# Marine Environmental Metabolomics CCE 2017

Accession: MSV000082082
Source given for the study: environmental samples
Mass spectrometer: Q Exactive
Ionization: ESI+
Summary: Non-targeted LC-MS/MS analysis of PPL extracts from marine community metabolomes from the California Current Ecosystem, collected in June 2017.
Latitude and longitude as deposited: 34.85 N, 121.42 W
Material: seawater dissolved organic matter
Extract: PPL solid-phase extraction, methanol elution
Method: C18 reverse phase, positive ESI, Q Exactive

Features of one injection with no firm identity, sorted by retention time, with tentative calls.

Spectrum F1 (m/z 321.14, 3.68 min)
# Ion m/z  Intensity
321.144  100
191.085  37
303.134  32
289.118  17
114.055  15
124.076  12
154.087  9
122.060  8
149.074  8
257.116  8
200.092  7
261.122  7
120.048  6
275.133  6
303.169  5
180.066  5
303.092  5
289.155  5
Reads as calcium adduct ion (CaC11H27N3O3S+).

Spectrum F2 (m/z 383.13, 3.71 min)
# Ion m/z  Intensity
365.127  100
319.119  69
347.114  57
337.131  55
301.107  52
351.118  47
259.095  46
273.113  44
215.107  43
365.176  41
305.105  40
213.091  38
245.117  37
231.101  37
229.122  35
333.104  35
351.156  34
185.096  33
Reads as calcium adduct ion (CaC18H28O4Cl+).

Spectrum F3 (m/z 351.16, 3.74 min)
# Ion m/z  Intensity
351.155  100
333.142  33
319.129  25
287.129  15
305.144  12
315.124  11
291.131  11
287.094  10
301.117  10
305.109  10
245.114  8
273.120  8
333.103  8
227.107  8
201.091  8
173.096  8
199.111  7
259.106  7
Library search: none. No confident formula.

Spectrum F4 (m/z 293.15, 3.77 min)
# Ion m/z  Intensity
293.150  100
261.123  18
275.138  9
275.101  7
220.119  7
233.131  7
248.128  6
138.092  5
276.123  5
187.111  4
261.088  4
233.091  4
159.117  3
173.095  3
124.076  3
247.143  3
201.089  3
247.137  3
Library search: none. No confident formula. Low-mass fragments fit 159.117 C12H15+, 138.092 C8H12NO+, 124.076 C7H10NO+.

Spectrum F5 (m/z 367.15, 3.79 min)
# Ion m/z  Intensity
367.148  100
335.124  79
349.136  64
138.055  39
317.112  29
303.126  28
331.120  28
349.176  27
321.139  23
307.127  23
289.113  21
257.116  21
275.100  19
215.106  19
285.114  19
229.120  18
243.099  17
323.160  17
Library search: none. No confident formula. Low-mass fragments fit 138.055 C7H8NO2+.

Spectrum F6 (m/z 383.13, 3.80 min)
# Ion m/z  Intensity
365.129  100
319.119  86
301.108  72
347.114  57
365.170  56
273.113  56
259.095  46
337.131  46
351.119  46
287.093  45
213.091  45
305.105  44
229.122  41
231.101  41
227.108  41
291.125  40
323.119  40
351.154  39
Reads as calcium adduct ion (CaC18H28O4Cl+).

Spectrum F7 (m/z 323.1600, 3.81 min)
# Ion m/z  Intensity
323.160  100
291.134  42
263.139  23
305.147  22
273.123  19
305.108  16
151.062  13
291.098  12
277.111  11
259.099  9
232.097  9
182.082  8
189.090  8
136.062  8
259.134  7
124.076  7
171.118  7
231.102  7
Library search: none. No confident formula. Low-mass fragments fit 151.062 C6H7N4O+, 136.062 C5H6N5+, 124.076 C7H10NO+. Commonly read as 136.062 (protonated adenine), though other structures fit.

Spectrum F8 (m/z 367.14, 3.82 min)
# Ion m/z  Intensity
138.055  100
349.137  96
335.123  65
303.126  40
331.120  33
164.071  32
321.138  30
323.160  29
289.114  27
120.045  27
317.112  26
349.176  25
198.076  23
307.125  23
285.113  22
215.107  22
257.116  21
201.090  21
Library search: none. No confident formula. Low-mass fragments fit 138.055 C7H8NO2+.

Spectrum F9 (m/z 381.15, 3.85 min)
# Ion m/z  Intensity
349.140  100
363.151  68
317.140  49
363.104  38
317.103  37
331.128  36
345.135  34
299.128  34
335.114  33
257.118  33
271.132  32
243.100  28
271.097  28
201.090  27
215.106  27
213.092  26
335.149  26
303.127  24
Reads as calcium adduct ion (CaC14H31NO6S+).

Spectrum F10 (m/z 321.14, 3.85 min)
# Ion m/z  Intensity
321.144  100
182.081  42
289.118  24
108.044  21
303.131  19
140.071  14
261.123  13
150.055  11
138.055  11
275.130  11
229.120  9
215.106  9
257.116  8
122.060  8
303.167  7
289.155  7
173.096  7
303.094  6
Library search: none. No confident formula. Low-mass fragments fit 140.071 C7H10NO2+, 138.055 C7H8NO2+, 122.060 C7H8NO+, 108.044 C6H6NO+.

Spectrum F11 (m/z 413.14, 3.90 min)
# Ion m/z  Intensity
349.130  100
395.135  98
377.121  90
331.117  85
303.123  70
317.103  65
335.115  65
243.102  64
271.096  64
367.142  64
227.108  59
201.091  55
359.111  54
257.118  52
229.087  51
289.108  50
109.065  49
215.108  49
Reads as calcium adduct ion (CaC14H31NO8S+).

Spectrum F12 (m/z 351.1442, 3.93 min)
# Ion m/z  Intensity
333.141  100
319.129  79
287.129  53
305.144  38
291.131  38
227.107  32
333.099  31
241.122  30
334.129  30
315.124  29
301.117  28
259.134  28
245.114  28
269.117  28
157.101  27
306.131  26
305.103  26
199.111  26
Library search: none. No confident formula.

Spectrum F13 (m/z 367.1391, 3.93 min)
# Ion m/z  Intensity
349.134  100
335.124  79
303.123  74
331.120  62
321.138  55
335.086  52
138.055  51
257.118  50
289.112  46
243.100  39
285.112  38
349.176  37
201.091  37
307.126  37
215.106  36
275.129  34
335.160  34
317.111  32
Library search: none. No confident formula. Low-mass fragments fit 138.055 C7H8NO2+.

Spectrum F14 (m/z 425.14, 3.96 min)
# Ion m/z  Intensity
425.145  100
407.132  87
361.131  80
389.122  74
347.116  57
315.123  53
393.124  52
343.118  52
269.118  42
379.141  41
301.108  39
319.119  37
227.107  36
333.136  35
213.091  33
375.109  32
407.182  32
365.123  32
Reads as calcium adduct ion (CaC15H31NO8S+). This scan alone may not settle the call.

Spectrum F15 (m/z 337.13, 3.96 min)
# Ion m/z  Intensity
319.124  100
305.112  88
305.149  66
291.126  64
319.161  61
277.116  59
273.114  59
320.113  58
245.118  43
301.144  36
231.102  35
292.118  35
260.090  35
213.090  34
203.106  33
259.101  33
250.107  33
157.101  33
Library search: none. No confident formula.

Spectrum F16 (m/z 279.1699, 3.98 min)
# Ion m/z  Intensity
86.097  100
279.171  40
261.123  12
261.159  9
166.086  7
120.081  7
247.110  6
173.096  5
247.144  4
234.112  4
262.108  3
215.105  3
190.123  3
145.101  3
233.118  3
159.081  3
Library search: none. No confident formula. Low-mass fragments fit 120.081 C8H10N+, 86.097 C5H12N+. Commonly read as 86.097 (leucine or isoleucine immonium), though other structures fit.

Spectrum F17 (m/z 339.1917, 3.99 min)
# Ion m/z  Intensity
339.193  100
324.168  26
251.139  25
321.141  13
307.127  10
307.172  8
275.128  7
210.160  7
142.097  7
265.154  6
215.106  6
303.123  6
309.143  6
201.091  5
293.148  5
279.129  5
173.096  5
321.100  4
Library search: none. No confident formula. Low-mass fragments fit 142.097 C6H12N3O+.

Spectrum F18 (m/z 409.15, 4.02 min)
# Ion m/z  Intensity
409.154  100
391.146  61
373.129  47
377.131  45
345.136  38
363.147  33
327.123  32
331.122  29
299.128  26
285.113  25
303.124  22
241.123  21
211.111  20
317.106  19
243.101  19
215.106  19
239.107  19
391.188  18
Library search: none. No confident formula.

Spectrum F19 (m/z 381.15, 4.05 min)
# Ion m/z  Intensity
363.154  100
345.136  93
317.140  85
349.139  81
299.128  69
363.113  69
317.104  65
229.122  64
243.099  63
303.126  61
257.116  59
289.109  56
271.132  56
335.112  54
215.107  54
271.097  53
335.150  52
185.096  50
Reads as calcium adduct ion (CaC14H31NO6S+).

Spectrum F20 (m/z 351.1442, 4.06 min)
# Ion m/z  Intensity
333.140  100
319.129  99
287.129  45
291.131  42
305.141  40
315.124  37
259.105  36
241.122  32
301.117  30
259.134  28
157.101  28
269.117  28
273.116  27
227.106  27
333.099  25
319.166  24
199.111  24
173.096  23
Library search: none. No confident formula.

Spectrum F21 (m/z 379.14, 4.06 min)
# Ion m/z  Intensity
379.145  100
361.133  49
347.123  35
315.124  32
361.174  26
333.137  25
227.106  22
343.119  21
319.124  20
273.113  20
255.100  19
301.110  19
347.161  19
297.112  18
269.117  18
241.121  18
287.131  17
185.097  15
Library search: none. No confident formula.

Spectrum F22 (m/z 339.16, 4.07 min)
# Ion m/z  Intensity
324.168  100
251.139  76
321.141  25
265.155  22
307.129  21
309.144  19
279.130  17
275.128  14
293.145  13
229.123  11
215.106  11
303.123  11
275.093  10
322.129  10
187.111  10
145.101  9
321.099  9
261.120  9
Reads as calcium adduct ion (CaC15H27N2O4+).

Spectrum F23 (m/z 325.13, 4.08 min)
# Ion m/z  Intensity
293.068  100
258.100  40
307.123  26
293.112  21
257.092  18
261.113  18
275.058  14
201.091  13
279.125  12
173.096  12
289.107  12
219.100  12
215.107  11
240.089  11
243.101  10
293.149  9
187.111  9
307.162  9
Reads as calcium adduct ion (CaC13H26O5Na+).

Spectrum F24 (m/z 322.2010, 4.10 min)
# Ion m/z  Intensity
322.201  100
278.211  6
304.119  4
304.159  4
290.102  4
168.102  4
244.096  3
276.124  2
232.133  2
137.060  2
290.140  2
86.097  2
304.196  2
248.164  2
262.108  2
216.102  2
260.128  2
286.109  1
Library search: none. No confident formula. Low-mass fragments fit 137.060 C8H9O2+, 86.097 C5H12N+. Commonly read as 86.097 (leucine or isoleucine immonium), though other structures fit.

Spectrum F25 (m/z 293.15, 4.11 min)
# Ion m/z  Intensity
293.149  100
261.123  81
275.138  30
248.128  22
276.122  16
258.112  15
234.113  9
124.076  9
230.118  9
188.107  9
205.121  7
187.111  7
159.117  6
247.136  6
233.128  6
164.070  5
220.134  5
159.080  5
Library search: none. No confident formula. Low-mass fragments fit 159.117 C12H15+, 124.076 C7H10NO+.
